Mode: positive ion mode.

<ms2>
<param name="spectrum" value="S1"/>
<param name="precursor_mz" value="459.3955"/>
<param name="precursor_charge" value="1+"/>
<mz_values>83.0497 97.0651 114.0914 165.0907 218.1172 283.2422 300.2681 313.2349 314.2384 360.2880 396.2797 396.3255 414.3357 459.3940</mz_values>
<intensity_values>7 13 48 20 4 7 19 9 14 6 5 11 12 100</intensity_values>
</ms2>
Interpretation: Small ions: 114.0914 C6H12NO+, 97.0651 C6H9O+. tR 5.8 min.

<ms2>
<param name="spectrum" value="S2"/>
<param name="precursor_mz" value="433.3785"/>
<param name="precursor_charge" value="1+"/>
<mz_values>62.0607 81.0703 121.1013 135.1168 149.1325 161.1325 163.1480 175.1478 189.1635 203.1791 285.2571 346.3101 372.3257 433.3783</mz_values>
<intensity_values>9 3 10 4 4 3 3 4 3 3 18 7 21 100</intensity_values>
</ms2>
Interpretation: C27H49N2O2+; most likely C27H48N2O2 as [M+H]+. No structure assigned. Estimated probability 0.78. tR 5.8 min.
Fragment ions: 62.0607 C2H8NO+; 81.0703 C6H9+; 121.1013 C9H13+; 135.1168 C10H15+; 149.1325 C11H17+; 161.1325 C12H17+; 163.1480 C12H19+; 175.1478 C13H19+; 189.1635 C14H21+; 203.1791 C15H23+; 285.2571 C21H33+ (C6H16N2O2 lost); 346.3101 C23H40NO+ (C4H9NO lost); 372.3257 C25H42NO+ (C2H7NO lost); 433.3783 C27H49N2O2+ (precursor)

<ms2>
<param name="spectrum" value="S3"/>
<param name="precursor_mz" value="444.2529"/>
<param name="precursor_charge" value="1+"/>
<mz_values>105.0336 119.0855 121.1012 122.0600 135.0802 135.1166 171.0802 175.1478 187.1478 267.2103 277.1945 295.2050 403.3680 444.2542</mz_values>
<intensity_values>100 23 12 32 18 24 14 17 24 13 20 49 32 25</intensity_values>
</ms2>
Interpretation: Candidate ion formulas, none certain: C29H34NO3+ 0.78. The first would be C29H33NO3 as [M+H]+. Under C29H34NO3+: fragment formulas: 295.2050 C21H27O+, 277.1945 C21H25+, 267.2103 C20H27+, 187.1478 C14H19+, 175.1478 C13H19+, 171.0802 C12H11O+, 135.1166 C10H15+, 135.0802 C9H11O+, 122.0600 C7H8NO+, 121.1012 C9H13+, 119.0855 C9H11+, 105.0336 C7H5O+. tR 5.8 min.

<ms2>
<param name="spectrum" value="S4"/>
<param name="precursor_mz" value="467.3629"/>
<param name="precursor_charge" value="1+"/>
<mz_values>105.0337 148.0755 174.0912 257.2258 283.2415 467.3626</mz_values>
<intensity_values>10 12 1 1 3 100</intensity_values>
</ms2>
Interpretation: Best ion formula, uncertain: C30H47N2O2+. Estimated probability 0.89. tR 5.8 min.
Ranked candidates for C30H46N2O2 [M+H]+: CC(C1CCC2C3CCC4C(O)C(NC(=O)c5ccccc5)CCC4(C)C3CCC21C)N(C)C (0.37); CC(C1CCC2C3CCC4CC(NC(=O)c5ccccc5)C(O)CC4(C)C3CCC21C)N(C)C (0.08); not listed (0.55)
Fragment ions: 105.0337 C7H5O+; 148.0755 C9H10NO+; 174.0912 C11H12NO+; 257.2258 C19H29+; 283.2415 C21H31+ (C9H16N2O2 lost); 467.3626 C30H47N2O2+ (precursor)

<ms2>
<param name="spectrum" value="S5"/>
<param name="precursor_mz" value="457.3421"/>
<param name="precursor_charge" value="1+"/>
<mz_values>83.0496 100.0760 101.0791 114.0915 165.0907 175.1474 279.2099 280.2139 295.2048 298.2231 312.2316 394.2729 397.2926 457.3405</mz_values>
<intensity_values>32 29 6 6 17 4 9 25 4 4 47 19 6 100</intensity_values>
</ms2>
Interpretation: Best ion formula, uncertain: C28H45N2O3+. Class: Steroids and steroid derivatives. Estimated probability 0.80. tR 5.9 min.
Fragment ions: 83.0496 C5H7O+; 100.0760 C5H10NO+; 114.0915 C6H12NO+; 165.0907 C10H13O2+; 175.1474 C13H19+; 279.2099 C21H27+ (C7H18N2O3 lost); 280.2139 C16H28N2O2+•; 295.2048 C21H27O+ (C7H18N2O2 lost); 312.2316 C21H30NO+ (C7H15NO2 lost); 394.2729 C26H36NO2+ (C2H9NO lost); 457.3405 C28H45N2O3+ (precursor)

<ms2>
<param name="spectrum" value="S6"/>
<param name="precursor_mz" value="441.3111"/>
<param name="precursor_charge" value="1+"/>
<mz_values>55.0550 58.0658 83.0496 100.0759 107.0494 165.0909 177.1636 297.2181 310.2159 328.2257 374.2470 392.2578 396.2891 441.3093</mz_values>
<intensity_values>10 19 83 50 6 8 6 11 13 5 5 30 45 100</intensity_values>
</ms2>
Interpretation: C27H41N2O3+; most likely C27H40N2O3 as [M+H]+. No structure assigned. Class: Steroids and steroid derivatives. Estimated probability 0.71. tR 5.9 min.
Fragment ions: 55.0550 C4H7+; 58.0658 C3H8N+; 83.0496 C5H7O+; 100.0759 C5H10NO+; 107.0494 C7H7O+; 165.0909 C10H13O2+; 177.1636 C13H21+; 310.2159 C21H28NO+ (C6H13NO2 lost); 374.2470 C26H32NO+ (CH9NO2 lost); 392.2578 C26H34NO2+ (CH7NO lost); 396.2891 C26H38NO2+ (CH3NO lost); 441.3093 C27H41N2O3+ (precursor)

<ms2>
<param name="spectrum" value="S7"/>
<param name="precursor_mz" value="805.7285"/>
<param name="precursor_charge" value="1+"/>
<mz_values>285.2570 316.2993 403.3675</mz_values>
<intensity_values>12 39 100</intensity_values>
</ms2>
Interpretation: C52H93N4O2+; most likely C26H46N2O as [2M+H]+. No structure assigned. Class: Steroids and steroid derivatives. This ion alone may not settle the call. Estimated probability 0.86. tR 5.9 min.
Fragment ions: 285.2570 C21H33+; 316.2993 C22H38N+; 403.3675 C26H47N2O+

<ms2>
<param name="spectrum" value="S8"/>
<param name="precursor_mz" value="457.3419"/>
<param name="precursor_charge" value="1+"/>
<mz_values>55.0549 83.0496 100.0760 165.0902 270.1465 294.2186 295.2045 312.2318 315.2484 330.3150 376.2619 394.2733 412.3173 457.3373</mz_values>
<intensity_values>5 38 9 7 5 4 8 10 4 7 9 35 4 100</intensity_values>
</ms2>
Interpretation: Small ions: 100.0760 C5H10NO+. tR 5.9 min.

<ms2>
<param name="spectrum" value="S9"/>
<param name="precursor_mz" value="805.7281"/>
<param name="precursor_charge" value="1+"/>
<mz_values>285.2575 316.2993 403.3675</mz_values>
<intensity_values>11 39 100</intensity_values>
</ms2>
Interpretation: C52H93N4O2+; most likely C26H46N2O as [2M+H]+. No structure assigned. Class: Steroids and steroid derivatives. This ion alone may not settle the call. Estimated probability 0.85. tR 5.9 min.
Fragment ions: 285.2575 C21H33+; 316.2993 C22H38N+; 403.3675 C26H47N2O+

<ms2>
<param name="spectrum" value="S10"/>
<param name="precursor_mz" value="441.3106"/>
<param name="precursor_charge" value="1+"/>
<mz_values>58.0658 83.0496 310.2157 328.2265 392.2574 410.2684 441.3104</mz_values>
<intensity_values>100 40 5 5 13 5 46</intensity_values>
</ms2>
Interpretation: C27H41N2O3+; most likely C27H40N2O3 as [M+H]+. No structure assigned. Class: Steroids and steroid derivatives. Estimated probability 0.82. tR 5.9 min.
Fragment ions: 58.0658 C3H8N+; 83.0496 C5H7O+; 310.2157 C21H28NO+ (C6H13NO2 lost); 328.2265 C21H30NO2+ (C6H11NO lost); 392.2574 C26H34NO2+ (CH7NO lost); 410.2684 C26H36NO3+ (CH5N lost); 441.3104 C27H41N2O3+ (precursor)

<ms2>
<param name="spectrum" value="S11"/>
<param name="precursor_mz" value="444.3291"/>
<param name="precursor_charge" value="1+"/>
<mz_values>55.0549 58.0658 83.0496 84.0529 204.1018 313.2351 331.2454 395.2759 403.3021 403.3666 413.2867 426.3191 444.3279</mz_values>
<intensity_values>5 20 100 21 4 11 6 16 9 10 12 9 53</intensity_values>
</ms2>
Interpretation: C27H43N2O3+; most likely C27H42N2O3 as [M+H]+. No structure assigned. Class: Steroids and steroid derivatives. What was isolated is the M+1 isotope of that ion. Estimated probability 0.82. tR 5.9 min.

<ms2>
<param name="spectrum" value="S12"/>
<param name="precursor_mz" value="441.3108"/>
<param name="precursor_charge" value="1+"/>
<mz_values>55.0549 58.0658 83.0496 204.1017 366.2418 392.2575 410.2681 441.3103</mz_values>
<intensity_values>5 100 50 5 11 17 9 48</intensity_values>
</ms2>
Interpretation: C27H41N2O3+; most likely C27H40N2O3 as [M+H]+. No structure assigned. Class: Steroids and steroid derivatives. Estimated probability 0.82. tR 5.9 min.
Fragment ions: 55.0549 C4H7+; 58.0658 C3H8N+; 83.0496 C5H7O+; 204.1017 C12H14NO2+; 366.2418 C24H32NO2+ (C3H9NO lost); 392.2575 C26H34NO2+ (CH7NO lost); 410.2681 C26H36NO3+ (CH5N lost); 441.3103 C27H41N2O3+ (precursor)

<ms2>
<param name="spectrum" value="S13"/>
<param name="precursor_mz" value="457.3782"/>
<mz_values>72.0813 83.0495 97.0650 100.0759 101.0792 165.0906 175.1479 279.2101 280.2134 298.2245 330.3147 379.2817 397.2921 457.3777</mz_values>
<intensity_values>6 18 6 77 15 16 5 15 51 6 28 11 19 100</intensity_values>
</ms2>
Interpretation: Small ions: 100.0759 C5H10NO+, 97.0650 C6H9O+, 83.0495 C5H7O+. tR 5.9 min.

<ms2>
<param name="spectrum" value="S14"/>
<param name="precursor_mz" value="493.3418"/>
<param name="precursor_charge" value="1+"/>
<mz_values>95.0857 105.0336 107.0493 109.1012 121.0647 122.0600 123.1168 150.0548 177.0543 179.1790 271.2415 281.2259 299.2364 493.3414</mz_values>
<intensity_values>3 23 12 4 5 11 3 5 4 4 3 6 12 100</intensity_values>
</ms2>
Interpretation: C31H45N2O3+; most likely C31H44N2O3 as [M+H]+. No structure assigned. Class: Steroids and steroid derivatives. Estimated probability 0.85. tR 6.0 min.
Fragment ions: 95.0857 C7H11+; 105.0336 C7H5O+; 107.0493 C7H7O+; 109.1012 C8H13+; 121.0647 C8H9O+; 122.0600 C7H8NO+; 123.1168 C9H15+; 150.0548 C8H8NO2+; 177.0543 C10H9O3+; 179.1790 C13H23+; 271.2415 C20H31+; 281.2259 C21H29+; 299.2364 C21H31O+ (C10H14N2O2 lost); 493.3414 C31H45N2O3+ (precursor)

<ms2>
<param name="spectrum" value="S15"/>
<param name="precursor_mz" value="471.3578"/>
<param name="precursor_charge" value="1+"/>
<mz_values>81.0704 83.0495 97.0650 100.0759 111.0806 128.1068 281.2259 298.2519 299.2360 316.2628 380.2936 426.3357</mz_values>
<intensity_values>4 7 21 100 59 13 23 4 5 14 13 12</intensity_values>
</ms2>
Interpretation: Best ion formula, uncertain: C29H47N2O3+. Class: Steroids and steroid derivatives. Estimated probability 0.71. tR 6.0 min.
Fragment ions: 81.0704 C6H9+; 83.0495 C5H7O+; 97.0650 C6H9O+; 100.0759 C5H10NO+; 111.0806 C7H11O+; 128.1068 C7H14NO+; 281.2259 C21H29+ (C8H18N2O3 lost); 298.2519 C21H32N+ (C8H15NO3 lost); 299.2360 C21H31O+ (C8H16N2O2 lost); 316.2628 C21H34NO+ (C8H13NO2 lost); 380.2936 C26H38NO+ (C3H9NO2 lost); 426.3357 C28H44NO2+ (CH3NO lost)

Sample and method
Species: Sarcococca ruscifolia
Acquired on: Orbitrap Fusion
Study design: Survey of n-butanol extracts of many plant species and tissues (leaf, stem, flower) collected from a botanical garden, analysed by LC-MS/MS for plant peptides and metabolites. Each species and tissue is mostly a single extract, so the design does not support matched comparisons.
Setting: botanical garden, adult live plants
Material: stem
Project: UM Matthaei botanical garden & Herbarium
